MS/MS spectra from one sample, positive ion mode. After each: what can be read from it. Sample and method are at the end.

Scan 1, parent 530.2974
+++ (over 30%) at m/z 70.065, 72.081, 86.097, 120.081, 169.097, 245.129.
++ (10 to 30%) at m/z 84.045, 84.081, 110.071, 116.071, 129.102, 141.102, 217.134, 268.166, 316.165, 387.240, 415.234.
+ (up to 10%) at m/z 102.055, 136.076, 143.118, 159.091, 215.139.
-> Likely formula C27H39N5O6 ([M+H]+, ion C27H40N5O6+). Class: Polypeptides. A better scan would help confirm this. RT = 181 s.
Assigned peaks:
70.065 C4H8N+
72.081 C4H10N+
84.045 C4H6NO+
84.081 C5H10N+
86.097 C5H12N+
102.055 C4H8NO2+
110.071 C5H8N3+
116.071 C5H10NO2+
120.081 C8H10N+
129.102 C6H13N2O+
136.076 C8H10NO+
141.102 C7H13N2O+
143.118 C7H15N2O+
159.091 C10H11N2+
169.097 C8H13N2O2+
215.139 C10H19N2O3+
217.134 C13H17N2O+
245.129 C14H17N2O2+
268.166 C13H22N3O3+
316.165 C17H22N3O3+
387.240 C21H31N4O3+
415.234 C22H31N4O4+
Chance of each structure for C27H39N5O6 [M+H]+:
CC(NC(=O)C1CCCN1C(=O)C(N)Cc1ccccc1)C(=O)NC(C(=O)N1CCCC1C(=O)O)C(C)C (in silico), p=11%
other, p=89%

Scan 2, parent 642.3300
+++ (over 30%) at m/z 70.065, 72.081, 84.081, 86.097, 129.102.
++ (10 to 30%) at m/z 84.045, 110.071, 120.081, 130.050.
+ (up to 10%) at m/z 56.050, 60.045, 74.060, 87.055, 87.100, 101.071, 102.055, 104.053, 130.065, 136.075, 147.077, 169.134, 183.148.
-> By mass alone: 130.050 C5H8NO3+, 129.102 C6H13N2O+, 120.081 C8H10N+, 110.071 C5H8N3+, 102.055 C4H8NO2+, 86.097 C5H12N+, 84.081 C5H10N+, 84.045 C4H6NO+, 72.081 C4H10N+, 70.065 C4H8N+. Possible markers: 120.081 (phenylalanine immonium), 86.097 (leucine or isoleucine immonium), 84.081 (lysine or pipecolate immonium). RT = 185 s

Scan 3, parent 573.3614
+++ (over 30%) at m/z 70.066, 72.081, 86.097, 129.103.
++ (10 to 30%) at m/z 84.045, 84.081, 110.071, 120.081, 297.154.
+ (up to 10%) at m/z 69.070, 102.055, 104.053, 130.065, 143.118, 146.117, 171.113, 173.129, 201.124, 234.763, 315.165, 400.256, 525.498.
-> By mass alone: 171.113 C8H15N2O2+, 129.103 C6H13N2O+, 120.081 C8H10N+, 110.071 C5H8N3+, 86.097 C5H12N+, 84.081 C5H10N+, 84.045 C4H6NO+, 72.081 C4H10N+, 70.066 C4H8N+. Possible markers: 120.081 (phenylalanine immonium), 86.097 (leucine or isoleucine immonium), 84.081 (lysine or pipecolate immonium). RT = 206 s

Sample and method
Organism or sample type: Mus musculus
MS platform: Q Exactive
Preparation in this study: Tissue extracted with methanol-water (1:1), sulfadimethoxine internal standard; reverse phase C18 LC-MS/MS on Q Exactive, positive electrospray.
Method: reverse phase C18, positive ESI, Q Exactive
Extract: methanol-water (1:1)
Dataset: ABX 3D Mouse Plates 1-16
Keywords: 3DMouse
